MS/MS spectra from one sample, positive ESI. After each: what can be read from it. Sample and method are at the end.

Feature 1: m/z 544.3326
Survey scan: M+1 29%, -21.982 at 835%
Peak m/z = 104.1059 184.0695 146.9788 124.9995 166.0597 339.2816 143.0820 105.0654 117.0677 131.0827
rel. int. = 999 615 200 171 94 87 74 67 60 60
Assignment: Probably LPC 18:1, C26H52NO7P, as [M+Na]+. This ion alone may not settle the call. Confidence 0.85. tR 565 s. Collision energy 41.
Fragment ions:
104.1059: C5H14NO+

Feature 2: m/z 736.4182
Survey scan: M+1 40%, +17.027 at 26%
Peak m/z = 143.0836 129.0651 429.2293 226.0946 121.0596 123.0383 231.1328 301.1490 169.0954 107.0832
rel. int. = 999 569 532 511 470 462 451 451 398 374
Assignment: Fragments with one fitting formula: 143.0836 C11H11+. tR 565 s. Collision energy 56.

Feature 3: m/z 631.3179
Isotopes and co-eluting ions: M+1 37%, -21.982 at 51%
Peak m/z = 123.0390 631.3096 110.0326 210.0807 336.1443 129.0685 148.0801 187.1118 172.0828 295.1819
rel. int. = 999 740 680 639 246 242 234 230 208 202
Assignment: Fragments with one fitting formula: 129.0685 C10H9+. tR 566 s. Collision energy 48.

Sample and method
Source: Homo sapiens
Acquired on: Agilent 6550 QTOF
Method: RPLC positive mode
Clinical group: unexplained infertility
Material: follicular fluid
Sample: fertility status: UI; sample source: Follicular fluid
Study: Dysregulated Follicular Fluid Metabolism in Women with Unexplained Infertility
